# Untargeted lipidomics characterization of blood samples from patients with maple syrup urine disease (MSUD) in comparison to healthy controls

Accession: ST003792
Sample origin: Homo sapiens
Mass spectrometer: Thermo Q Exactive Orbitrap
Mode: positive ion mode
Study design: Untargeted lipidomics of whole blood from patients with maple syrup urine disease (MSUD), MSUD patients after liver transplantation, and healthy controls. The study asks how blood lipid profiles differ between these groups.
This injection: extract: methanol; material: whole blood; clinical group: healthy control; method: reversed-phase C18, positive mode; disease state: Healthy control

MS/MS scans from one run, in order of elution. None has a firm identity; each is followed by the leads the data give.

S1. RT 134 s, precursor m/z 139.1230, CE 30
strong (>30%): 139.1231 [C8H15N2+ precursor]
medium (5-30%): 110.0845
weak (<5%): 83.0613 [C4H7N2+ (loss of C4H8)] 97.0655 109.0769 [C6H9N2+ (loss of C2H6)] 121.0288 124.0999 132.8280
Likely formula C8H14N2 ([M+H]+, ion C8H15N2+). Estimated probability 0.79.

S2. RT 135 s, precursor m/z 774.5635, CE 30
strong (>30%): 184.0735 [C5H15NO4P+]
medium (5-30%): 86.0974 [C5H12N+]
Probably PC 34:2;O, C42H80NO9P, as [M+H]+. Estimated probability 0.86.

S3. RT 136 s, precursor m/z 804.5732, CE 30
strong (>30%): 184.0735 [C5H15NO4P+]
medium (5-30%): 413.2644 414.2701
weak (<5%): 57.0709 [C4H9+] 67.0551 86.0971 [C5H12N+] 104.1081 185.0762 279.2321 619.5282
Ion formula probably C43H83NO10P+. Estimated probability 0.63.

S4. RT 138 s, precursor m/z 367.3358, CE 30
strong (>30%): 145.1013 [C11H13+] 159.1169 [C12H15+] 367.3366 [C27H43+ precursor]
medium (5-30%): 55.9768 81.0706 [C6H9+] 95.0863 [C7H11+] 107.0859 [C8H11+] 147.1453 194.8282 200.1218
Ion formula probably C27H43+. May be an in-source fragment. Estimated probability 0.62.

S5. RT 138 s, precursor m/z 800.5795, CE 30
strong (>30%): 184.0736 [C5H15NO4P+]
medium (5-30%): 86.0973 [C5H12N+]
weak (<5%): 125.0004
Ion formula probably C44H83NO9P+. Estimated probability 0.88.

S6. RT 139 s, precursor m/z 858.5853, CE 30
strong (>30%): 184.0735 [C5H15NO4P+]
medium (5-30%): 86.0973 [C5H12N+]
weak (<5%): 60.0818 125.0000 [C2H6O4P+]
Ion formula probably C46H85NO11P+. Estimated probability 0.80.

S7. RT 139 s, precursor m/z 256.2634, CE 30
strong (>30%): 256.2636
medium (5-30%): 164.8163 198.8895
Ion formula probably C16H34NO+. This scan alone may not settle the call.

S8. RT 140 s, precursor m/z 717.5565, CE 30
strong (>30%): 184.0734 [C5H15NO4P+]
medium (5-30%): 59.9419 100.9492 171.1825 255.2609 487.0338 531.4070
Ion formula probably C39H78N2O7P+. This scan alone may not settle the call. Estimated probability 0.71.

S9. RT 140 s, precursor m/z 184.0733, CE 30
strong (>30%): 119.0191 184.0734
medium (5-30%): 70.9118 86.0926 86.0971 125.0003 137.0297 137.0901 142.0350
The ion is C5H15NO4P+. This scan alone may not settle the call. The spectrum may be mixed.

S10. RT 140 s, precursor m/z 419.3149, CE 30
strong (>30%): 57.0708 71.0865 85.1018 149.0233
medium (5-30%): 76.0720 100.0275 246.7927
Low-mass fragments fit 85.1018 C6H13+, 71.0865 C5H11+, 57.0708 C4H9+.

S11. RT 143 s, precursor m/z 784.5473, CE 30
strong (>30%): 184.0736 [C5H15NO4P+]
medium (5-30%): 71.0862 [C5H11+] 86.0971 [C5H12N+]
weak (<5%): 67.0552 [C5H7+] 69.0709 81.0709 [C6H9+] 277.8350 328.3716 647.5317 669.8613
Ion formula probably C43H79NO9P+.

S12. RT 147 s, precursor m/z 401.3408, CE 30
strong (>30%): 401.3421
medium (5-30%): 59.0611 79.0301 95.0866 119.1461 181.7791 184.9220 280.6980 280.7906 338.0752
Ion formula probably C27H45O2+.

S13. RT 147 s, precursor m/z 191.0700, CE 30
strong (>30%): 149.0234 [C8H5O3+ (loss of C3H6)]
weak (<5%): 88.9539 136.0547 147.9131
The ion is C11H11O3+. This scan alone may not settle the call. Estimated probability 0.97.
Candidates for C11H12O4 [M+H-H2O]+, with the chance of each: 2-propoxycarbonylbenzoic acid, CCCOC(=O)c1ccccc1C(=O)O (36%); not listed (64%)

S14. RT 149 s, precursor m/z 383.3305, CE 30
strong (>30%): 383.3310 [C27H43O+ precursor]
medium (5-30%): 81.0708 [C6H9+]
weak (<5%): 95.0861 [C7H11+] 110.0490 195.7894 256.0206 334.2770
Ion formula probably C27H43O+. Estimated probability 0.71.
Candidates for C27H42O [M+H]+, with the chance of each: 3,5-cholestadien-7-one, CC(C)CCCC(C)C1CCC2C3C(=O)C=C4C=CCCC4(C)C3CCC12C (29%); CC(C)CCCC(C)C1CCC2C3C(C=O)=C4C=CCCC4(C)C3CCC12C (13%); CC(C)CCCC(C)C1CCC2C3CC=C4C(=O)C=CCC4(C)C3CCC12C (5%); not listed (53%)

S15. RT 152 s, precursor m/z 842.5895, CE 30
strong (>30%): 184.0734 [C5H15NO4P+]
medium (5-30%): 59.0614 86.0971 [C5H12N+]
weak (<5%): 125.0002 [C2H6O4P+] 201.1735 245.1103 343.7133 751.2357
Likely formula C46H84NO10P ([M+H]+, ion C46H85NO10P+). Estimated probability 0.81.

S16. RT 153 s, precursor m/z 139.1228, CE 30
strong (>30%): 139.1230 [C8H15N2+ precursor]
medium (5-30%): 110.0843
weak (<5%): 56.9640 83.0612 [C4H7N2+ (loss of C4H8)] 97.0658 109.0765 [C6H9N2+ (loss of C2H6)] 121.0289 124.1001 135.0500
Likely formula C8H14N2 ([M+H]+, ion C8H15N2+). Estimated probability 0.79.

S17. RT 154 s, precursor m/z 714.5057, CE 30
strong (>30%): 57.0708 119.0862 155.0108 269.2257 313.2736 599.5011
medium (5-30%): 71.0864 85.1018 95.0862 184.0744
Ion formula probably C39H73NO8P+.

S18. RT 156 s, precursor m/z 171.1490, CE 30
strong (>30%): 72.0453 [C3H6NO+ (loss of C6H13N)] 89.0717 [C3H9N2O+ (loss of C6H10)] 171.1495 [C9H19N2O+ precursor]
medium (5-30%): 83.0863 [C6H11+ (loss of C3H8N2O)]
weak (<5%): 111.0805 [C7H11O+ (loss of C2H8N2)]
Likely formula C9H18N2O ([M+H]+, ion C9H19N2O+). Estimated probability 0.90.
Candidates for C9H18N2O [M+H]+, with the chance of each: 3-Cyclohexyl-1,1-dimethylurea, CN(C)C(=O)NC1CCCCC1 (28%); not listed (72%)

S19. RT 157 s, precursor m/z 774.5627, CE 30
strong (>30%): 184.0735 [C5H15NO4P+]
medium (5-30%): 86.0970 [C5H12N+]
weak (<5%): 108.9891 125.0006 [C2H6O4P+] 233.0744 403.7160 407.4283 690.2633
Probably PC 34:2;O, C42H80NO9P, as [M+H]+. Estimated probability 0.85.

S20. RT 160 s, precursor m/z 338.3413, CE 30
strong (>30%): 57.0709 [C4H9+] 69.0707 [C5H9+] 71.0864 [C5H11+] 83.0862 [C6H11+] 95.0858 [C7H11+] 97.1016 [C7H13+] 111.1172 [C8H15+] 135.1171 [C10H15+] 303.3042 338.3421 [C22H44NO+ precursor]
Probably FA 22:1 amide, C22H43NO, as [M+H]+. Estimated probability 0.75.

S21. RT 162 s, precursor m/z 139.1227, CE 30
strong (>30%): 139.1231 [C8H15N2+ precursor]
weak (<5%): 83.0610 [C4H7N2+ (loss of C4H8)] 110.0844
Likely formula C8H14N2 ([M+H]+, ion C8H15N2+). Estimated probability 0.81.

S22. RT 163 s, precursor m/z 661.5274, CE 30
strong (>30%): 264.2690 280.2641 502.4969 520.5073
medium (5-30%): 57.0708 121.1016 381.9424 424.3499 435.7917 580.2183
Probably PE-Cer 34:1;O2, C36H73N2O6P, as [M+H]+.

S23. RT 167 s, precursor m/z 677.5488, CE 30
strong (>30%): 383.3308 [C25H44NaO+]
medium (5-30%): 81.0706 [C6H9+]
weak (<5%): 178.2135 383.3811 500.1228 617.1750 623.2535
Ion formula probably C43H74NaO4+. This ion alone may not settle the call. Estimated probability 0.54.

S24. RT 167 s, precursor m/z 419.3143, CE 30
strong (>30%): 57.0709 71.0865 85.1020 149.0236
medium (5-30%): 70.9021 96.8716 351.7126 351.7719
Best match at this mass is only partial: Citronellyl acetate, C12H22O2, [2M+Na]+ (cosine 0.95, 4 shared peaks). Candidate ion formulas, none certain: C26H43O4+, score 0.84. Under C26H43O4+: main product ions: 149.0236 C8H5O3+, 85.1020 C6H13+, 71.0865 C5H11+, 57.0709 C4H9+.

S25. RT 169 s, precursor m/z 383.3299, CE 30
strong (>30%): 383.3310 [C27H43O+ precursor]
medium (5-30%): 81.0708 [C6H9+]
weak (<5%): 94.8718 95.0863 [C7H11+] 112.0087 262.8326
Ion formula probably C27H43O+. Estimated probability 0.81.
Candidates for C27H42O [M+H]+, with the chance of each: 3,5-cholestadien-7-one, CC(C)CCCC(C)C1CCC2C3C(=O)C=C4C=CCCC4(C)C3CCC12C (30%); CC(C)CCCC(C)C1CCC2C3C(C=O)=C4C=CCCC4(C)C3CCC12C (20%); CC(C)CCCC(C)C1CCC2C3C=CC4CC(=O)C=CC4(C)C3CCC12C (5%); not listed (45%)

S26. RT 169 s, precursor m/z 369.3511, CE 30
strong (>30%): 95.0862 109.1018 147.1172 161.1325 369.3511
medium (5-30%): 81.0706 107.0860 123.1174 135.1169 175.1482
Low-mass fragments fit 147.1172 C11H15+, 135.1169 C10H15+, 123.1174 C9H15+, 109.1018 C8H13+, 107.0860 C8H11+, 95.0862 C7H11+, 81.0706 C6H9+.

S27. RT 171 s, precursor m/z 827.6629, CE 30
strong (>30%): 184.0735 [C5H15NO4P+]
medium (5-30%): 87.0643 115.0311 132.1177 177.1820 179.9501 182.2175 214.8726 219.7638 526.7514
Ion formula probably C47H92N2O7P+.

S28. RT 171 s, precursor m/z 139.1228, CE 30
strong (>30%): 139.1230 [C8H15N2+ precursor]
weak (<5%): 56.0006 79.0544 [C6H7+ (loss of C2H8N2)] 83.0612 [C4H7N2+ (loss of C4H8)] 97.0649 103.9327 109.0765 [C6H9N2+ (loss of C2H6)] 110.0843
Likely formula C8H14N2 ([M+H]+, ion C8H15N2+). Estimated probability 0.78.

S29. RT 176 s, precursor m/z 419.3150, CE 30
strong (>30%): 57.0710 71.0865 85.1021 149.0234
medium (5-30%): 167.0345 270.2214
weak (<5%): 79.9809
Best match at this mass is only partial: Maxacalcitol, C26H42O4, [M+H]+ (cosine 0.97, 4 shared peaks). Candidate ion formulas, none certain: C26H43O4+, score 0.88. Under C26H43O4+: fragments: 167.0345 C8H7O4+, 149.0234 C8H5O3+, 85.1021 C6H13+, 71.0865 C5H11+, 57.0710 C4H9+.

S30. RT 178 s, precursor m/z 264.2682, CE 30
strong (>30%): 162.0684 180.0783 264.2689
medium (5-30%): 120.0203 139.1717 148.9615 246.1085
Ion formula probably C18H34N+. May be an in-source fragment. Some main peaks are unassigned, so the spectrum may be mixed.

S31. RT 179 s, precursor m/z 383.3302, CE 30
strong (>30%): 383.3309 [C27H43O+ precursor]
medium (5-30%): 81.0708 [C6H9+]
weak (<5%): 93.8918 95.0862 [C7H11+] 101.0132 107.0495 [C7H7O+] 136.0446 138.0660 157.1015 [C12H13+] 329.7919
Ion formula probably C27H43O+. Estimated probability 0.75.
Candidates, with the chance of each: 3,5-cholestadien-7-one, CC(C)CCCC(C)C1CCC2C3C(=O)C=C4C=CCCC4(C)C3CCC12C as [M+H]+ (29%); CC(C)CCCC(C)C1CCC2C3C(C=O)=C4C=CCCC4(C)C3CCC12C as [M+H]+ (12%); 7-Oxocholesterol, CC(C)CCCC(C)C1CCC2C3C(=O)C=C4CC(O)CCC4(C)C3CCC12C as [M+H-H2O]+ (8%); not listed (51%)

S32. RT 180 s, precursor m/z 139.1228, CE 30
strong (>30%): 139.1230 [C8H15N2+ precursor]
weak (<5%): 70.9510 83.0611 [C4H7N2+ (loss of C4H8)] 97.0654 109.0767 [C6H9N2+ (loss of C2H6)] 110.0844 115.0801 131.0982
Likely formula C8H14N2 ([M+H]+, ion C8H15N2+). Estimated probability 0.79.

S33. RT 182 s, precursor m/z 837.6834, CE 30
strong (>30%): 184.0735 [C5H15NO4P+]
medium (5-30%): 86.0972 [C5H12N+]
weak (<5%): 125.0001 162.9565
Likely formula C49H93N2O6P ([M+H]+, ion C49H94N2O6P+). Estimated probability 0.83.

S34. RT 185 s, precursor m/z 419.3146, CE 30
strong (>30%): 57.0710 71.0864 85.1019 149.0237
medium (5-30%): 58.9207 63.9213 69.9692 184.7776 255.7601
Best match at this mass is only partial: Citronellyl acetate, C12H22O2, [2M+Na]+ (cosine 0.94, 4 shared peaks). Candidate ion formulas, none certain: C26H43O4+, score 0.89. Under C26H43O4+: fragments: 149.0237 C8H5O3+, 85.1019 C6H13+, 71.0864 C5H11+, 57.0710 C4H9+.
